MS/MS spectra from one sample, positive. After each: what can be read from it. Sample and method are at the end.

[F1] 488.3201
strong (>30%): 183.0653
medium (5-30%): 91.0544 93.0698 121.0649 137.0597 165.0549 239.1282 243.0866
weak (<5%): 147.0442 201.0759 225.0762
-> Small ions: 93.0698 C7H9+, 91.0544 C7H7+. tR 338 s.

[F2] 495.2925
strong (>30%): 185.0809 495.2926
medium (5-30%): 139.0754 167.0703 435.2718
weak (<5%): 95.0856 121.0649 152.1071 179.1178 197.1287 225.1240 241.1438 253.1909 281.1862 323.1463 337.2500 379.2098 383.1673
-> C25H44NaO8+; most likely C25H44O8 as [M+Na]+. No structure assigned. (p = 0.73). tR 335 s.
Peaks:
  95.0856: C7H11+
  121.0649: C8H9O+
  139.0754: C8H11O2+
  167.0703: C9H11O3+
  185.0809: C9H13O4+
  241.1438: C13H21O4+
  323.1463: C15H24NaO6+
  379.2098: C19H32NaO6+
  383.1673: C17H28NaO8+
  435.2718: C23H40NaO6+
  495.2926: C25H44NaO8+ precursor

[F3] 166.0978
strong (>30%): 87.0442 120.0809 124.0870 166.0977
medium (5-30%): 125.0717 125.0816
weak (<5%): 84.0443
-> C8H12N3O+; most likely C8H11N3O as [M+H]+. No structure assigned. tR 366 s.

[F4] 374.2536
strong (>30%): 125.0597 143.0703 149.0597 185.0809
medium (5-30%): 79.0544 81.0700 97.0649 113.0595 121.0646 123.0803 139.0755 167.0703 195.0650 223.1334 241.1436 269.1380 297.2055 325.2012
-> C19H36NO6+; most likely C19H32O6 as [M+NH4]+. No structure assigned. (p = 0.79). tR 326 s.
Peaks:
  79.0544: C6H7+
  81.0700: C6H9+
  97.0649: C6H9O+
  113.0595: C6H9O2+
  121.0646: C8H9O+
  123.0803: C8H11O+
  125.0597: C7H9O2+
  139.0755: C8H11O2+
  143.0703: C7H11O3+
  149.0597: C9H9O2+
  167.0703: C9H11O3+
  185.0809: C9H13O4+
  195.0650: C10H11O4+
  241.1436: C13H21O4+
  297.2055: C17H29O4+
  325.2012: C18H29O5+

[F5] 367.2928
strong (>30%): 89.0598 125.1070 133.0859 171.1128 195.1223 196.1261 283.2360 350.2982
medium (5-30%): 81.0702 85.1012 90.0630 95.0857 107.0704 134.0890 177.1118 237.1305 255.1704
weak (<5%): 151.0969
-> Small ions: 125.1070 C7H13N2+, 107.0704 C4H11O3+, 95.0857 C7H11+, 89.0598 C4H9O2+, 85.1012 C6H13+, 81.0702 C6H9+. Commonly read as 89.0598 (polyethylene glycol unit), though other structures fit. tR 321 s.

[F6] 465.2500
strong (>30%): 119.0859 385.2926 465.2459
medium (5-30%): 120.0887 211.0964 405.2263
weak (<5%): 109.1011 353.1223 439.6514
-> Neutral losses: SO3 to 385.2926. Small ions: 119.0859 C9H11+. tR 315 s.

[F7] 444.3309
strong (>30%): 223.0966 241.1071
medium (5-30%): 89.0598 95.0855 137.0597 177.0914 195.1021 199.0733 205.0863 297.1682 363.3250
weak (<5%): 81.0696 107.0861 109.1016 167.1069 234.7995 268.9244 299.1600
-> Small ions: 95.0855 C7H11+, 89.0598 C4H9O2+. Tentative formulas, best first: C24H46NO6+ (74% of fragment height). tR 337 s.

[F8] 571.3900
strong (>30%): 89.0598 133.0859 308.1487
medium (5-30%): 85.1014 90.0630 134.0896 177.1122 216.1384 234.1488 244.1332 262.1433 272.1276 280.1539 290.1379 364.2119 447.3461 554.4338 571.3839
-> Small ions: 89.0598 C4H9O2+, 85.1014 C6H13+. Commonly read as 89.0598 (polyethylene glycol unit), though other structures fit. tR 329 s.

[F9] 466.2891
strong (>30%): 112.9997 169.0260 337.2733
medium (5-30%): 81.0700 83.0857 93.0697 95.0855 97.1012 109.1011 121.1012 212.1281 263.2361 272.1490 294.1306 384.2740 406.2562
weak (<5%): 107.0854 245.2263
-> Tentative composition C20H46NNaO7P+. This ion alone may not settle the call. (p = 0.74). tR 320 s.
Peaks:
  81.0700: C6H9+
  83.0857: C6H11+
  93.0697: C7H9+
  95.0855: C7H11+
  97.1012: C7H13+
  107.0854: C8H11+
  109.1011: C8H13+
  121.1012: C9H13+
  212.1281: C11H18NO3+
  245.2263: C18H29+

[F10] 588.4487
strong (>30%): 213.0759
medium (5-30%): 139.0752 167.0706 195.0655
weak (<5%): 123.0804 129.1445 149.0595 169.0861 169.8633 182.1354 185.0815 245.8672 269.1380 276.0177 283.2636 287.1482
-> C32H62NO8+; most likely C32H58O8 as [M+NH4]+. No structure assigned. Class: Carboxylic acids and derivatives. (p = 0.87). tR 362 s.
Ranked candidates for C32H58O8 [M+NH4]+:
  tris(2-ethylhexyl) 2-acetyloxypropane-1,2,3-tricarboxylate, CCCCC(CC)COC(=O)CC(CC(=O)OCC(CC)CCCC)(OC(C)=O)C(=O)OCC(CC)CCCC: 0.27
  not listed: 0.73
Peaks:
  139.0752: C8H11O2+
  149.0595: C9H9O2+
  167.0706: C9H11O3+
  185.0815: C9H13O4+
  195.0655: C10H11O4+
  213.0759: C10H13O5+

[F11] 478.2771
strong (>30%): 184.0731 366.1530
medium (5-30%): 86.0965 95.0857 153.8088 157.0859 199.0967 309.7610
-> Small ions: 95.0857 C7H11+, 86.0965 C5H12N+. Tentative formulas, best first: C24H41NNaO7+ (83% of fragment height); C26H40NO7+ (83% of fragment height). tR 320 s.

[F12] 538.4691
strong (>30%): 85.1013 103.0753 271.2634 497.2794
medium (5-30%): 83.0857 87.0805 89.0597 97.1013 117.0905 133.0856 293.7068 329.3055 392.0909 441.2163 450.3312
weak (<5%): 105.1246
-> Small ions: 97.1013 C7H13+, 89.0597 C4H9O2+, 85.1013 C6H13+, 83.0857 C6H11+. tR 357 s.

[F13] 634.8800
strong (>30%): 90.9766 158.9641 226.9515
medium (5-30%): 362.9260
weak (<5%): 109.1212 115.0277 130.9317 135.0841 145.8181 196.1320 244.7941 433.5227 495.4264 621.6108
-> Reads as inorganic or metal-containing ion. (p = 0.80). tR 404 s.

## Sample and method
Source: Zea mays
Acquired on: Q-Exactive
Preparation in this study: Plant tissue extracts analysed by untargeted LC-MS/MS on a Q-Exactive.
Run details: material: root; time: time point T4; treatment: uninoculated control
Data set: Corn Time Laps II
